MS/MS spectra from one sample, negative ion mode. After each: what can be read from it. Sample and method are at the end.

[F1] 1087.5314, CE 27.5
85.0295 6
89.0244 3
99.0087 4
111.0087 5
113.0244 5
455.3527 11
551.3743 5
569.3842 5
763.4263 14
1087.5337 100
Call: Ion formula C53H83O23-; adduct and structure open. Class: Prenol lipids.
Peak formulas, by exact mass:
85.0295 C4H5O2-
89.0244 C3H5O3-
99.0087 C4H3O3-
111.0087 C5H3O3-
113.0244 C5H5O3-
455.3527 C30H47O3-
1087.5337 C53H83O23- precursor

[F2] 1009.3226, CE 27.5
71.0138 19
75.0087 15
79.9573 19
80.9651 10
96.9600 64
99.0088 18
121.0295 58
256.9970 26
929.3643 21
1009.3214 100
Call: Fragments with one fitting formula: 99.0088 C4H3O3-, 75.0087 C2H3O3-, 71.0138 C3H3O2-. No confident formula. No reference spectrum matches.

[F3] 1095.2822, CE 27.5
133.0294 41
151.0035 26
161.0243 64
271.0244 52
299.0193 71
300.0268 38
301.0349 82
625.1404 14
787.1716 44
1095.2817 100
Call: Likely formula C48H56O29 ([M-H]-, ion C48H55O29-). Class: Flavonoids.
Peak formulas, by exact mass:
133.0294 C8H5O2-
161.0243 C9H5O3-
625.1404 C27H29O17-
1095.2817 C48H55O29- precursor

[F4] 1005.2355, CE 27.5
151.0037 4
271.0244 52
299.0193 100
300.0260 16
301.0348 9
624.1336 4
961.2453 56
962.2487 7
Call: Likely formula C41H50O29 ([M-H]-, ion C41H49O29-). Class: Flavonoids.

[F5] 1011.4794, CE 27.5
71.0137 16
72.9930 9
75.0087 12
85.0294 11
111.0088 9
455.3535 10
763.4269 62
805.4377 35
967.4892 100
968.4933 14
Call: Precursor loses CO2 to 967.4892. Fragments with one fitting formula: 111.0088 C5H3O3-, 85.0294 C4H5O2-, 75.0087 C2H3O3-, 72.9930 C2HO3-, 71.0137 C3H3O2-. No confident formula. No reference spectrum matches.

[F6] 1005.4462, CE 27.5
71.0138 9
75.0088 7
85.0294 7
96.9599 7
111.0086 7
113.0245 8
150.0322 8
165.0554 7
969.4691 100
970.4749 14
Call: Best ion formula, uncertain: C48H74ClO20-.
Peak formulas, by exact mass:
71.0138 C3H3O2-
75.0088 C2H3O3-
85.0294 C4H5O2-
111.0086 C5H3O3-
113.0245 C5H5O3-
165.0554 C9H9O3-
969.4691 C48H73O20- (loss of HCl)

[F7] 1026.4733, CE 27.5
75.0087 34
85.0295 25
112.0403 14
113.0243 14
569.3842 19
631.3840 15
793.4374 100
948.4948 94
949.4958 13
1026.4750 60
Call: Fragments with one fitting formula: 113.0243 C5H5O3-, 112.0403 C5H6NO2-, 85.0295 C4H5O2-, 75.0087 C2H3O3-. No confident formula. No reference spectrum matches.

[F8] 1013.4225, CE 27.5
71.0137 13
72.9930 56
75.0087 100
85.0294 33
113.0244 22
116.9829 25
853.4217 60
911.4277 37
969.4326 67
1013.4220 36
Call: Best ion formula, uncertain: C48H69O23-.
Peak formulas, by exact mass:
71.0137 C3H3O2-
72.9930 C2HO3-
75.0087 C2H3O3-
85.0294 C4H5O2-
113.0244 C5H5O3-
116.9829 C3HO5-
853.4217 C43H65O17-
911.4277 C45H67O19-
969.4326 C47H69O21- (loss of CO2)
1013.4220 C48H69O23- precursor

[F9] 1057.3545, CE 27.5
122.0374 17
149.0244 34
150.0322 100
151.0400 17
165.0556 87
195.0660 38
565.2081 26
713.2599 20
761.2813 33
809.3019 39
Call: Fragments with one fitting formula: 151.0400 C8H7O3-, 149.0244 C8H5O3-. No confident formula. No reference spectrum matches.

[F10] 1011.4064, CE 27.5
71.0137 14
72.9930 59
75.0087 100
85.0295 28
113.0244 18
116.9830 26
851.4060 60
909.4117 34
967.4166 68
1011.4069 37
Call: Precursor loses CO2 to 967.4166. Fragments with one fitting formula: 113.0244 C5H5O3-, 85.0295 C4H5O2-, 75.0087 C2H3O3-, 72.9930 C2HO3-, 71.0137 C3H3O2-. Often a marker: 113.0244 (hexuronic acid or hexose fragment); isomers are possible. No confident formula. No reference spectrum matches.

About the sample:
Study organism: Bassia scoparia
Acquired on: Q Exactive
Project: Reference metabolome of Bassia scoparia, several tissues, redundant spectra removed
